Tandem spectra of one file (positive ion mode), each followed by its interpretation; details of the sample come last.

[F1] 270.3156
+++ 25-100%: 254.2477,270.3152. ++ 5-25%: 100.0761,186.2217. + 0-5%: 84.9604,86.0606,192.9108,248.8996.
Ion formula C18H40N+; adduct and structure open. This scan alone may not settle the call. RT = 4.9 min

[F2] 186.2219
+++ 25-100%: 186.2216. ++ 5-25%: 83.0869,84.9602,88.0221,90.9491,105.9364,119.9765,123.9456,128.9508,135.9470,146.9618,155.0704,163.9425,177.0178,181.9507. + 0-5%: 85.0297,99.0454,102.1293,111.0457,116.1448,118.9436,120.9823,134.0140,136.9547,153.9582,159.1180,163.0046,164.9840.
Tentative composition C12H28N+. May be an in-source fragment. RT = 4.9 min

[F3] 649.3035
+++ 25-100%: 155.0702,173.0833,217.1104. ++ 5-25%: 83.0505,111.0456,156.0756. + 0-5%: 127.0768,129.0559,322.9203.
Tentative composition C30H49O15+. RT = 4.9 min.
Structure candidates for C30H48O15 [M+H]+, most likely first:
  O=C1CCCCC(=O)OCCOCCOC(=O)CCCCC(=O)OCCOCCOC(=O)CCCCC(=O)OCCOCCO1 (in silico) 22%
  not listed 78%
Peaks:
  83.0505 C5H7O+
  111.0456 C6H7O2+
  127.0768 C7H11O2+
  155.0702 C8H11O3+

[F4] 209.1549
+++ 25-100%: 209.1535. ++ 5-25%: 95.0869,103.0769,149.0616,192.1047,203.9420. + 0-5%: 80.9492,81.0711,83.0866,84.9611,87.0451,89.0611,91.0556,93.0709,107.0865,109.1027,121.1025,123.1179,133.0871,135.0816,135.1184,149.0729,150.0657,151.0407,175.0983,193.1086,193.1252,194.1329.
Ion formula C13H21O2+; adduct and structure open. This scan alone may not settle the call. RT = 4.9 min

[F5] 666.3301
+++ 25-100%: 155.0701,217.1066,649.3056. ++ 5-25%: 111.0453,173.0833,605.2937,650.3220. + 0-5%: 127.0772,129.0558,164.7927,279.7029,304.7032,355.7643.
Tentative composition C30H52NO15+. This scan alone may not settle the call. RT = 5.0 min.
Peaks:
  111.0453 C6H7O2+
  155.0701 C8H11O3+
  173.0833 C11H11NO+•
  217.1066 C10H17O5+
  649.3056 C30H49O15+
  650.3220 C30H50O15+•

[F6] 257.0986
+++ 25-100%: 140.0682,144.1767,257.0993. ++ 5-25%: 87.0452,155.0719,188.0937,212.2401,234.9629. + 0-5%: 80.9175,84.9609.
Ion formula C10H18NaO6+; adduct and structure open. Another ion of the same compound would help confirm this. RT = 5.0 min

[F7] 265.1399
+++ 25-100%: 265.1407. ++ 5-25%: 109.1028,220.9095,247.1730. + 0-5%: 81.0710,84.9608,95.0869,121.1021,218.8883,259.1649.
Fragments with one fitting formula: 121.1021 C9H13+, 109.1028 C8H13+, 95.0869 C7H11+, 81.0710 C6H9+. Formula: undetermined. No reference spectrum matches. RT = 5.0 min

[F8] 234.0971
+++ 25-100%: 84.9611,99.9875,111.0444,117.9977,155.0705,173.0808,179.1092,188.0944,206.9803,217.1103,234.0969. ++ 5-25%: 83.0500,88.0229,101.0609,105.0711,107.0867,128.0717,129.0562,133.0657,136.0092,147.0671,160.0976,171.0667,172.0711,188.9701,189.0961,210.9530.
Tentative composition C9H16NO6+. This spectrum alone may not be enough to confirm it. RT = 5.0 min

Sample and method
Species: Homo sapiens
MS platform: Q Exactive
Preparation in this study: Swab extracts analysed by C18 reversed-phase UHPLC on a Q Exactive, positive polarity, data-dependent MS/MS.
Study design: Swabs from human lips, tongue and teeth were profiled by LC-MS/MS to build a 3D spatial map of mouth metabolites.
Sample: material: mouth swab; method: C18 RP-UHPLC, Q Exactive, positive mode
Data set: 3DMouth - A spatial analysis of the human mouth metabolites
Keywords: Human, Swab, Mouth, Teeth
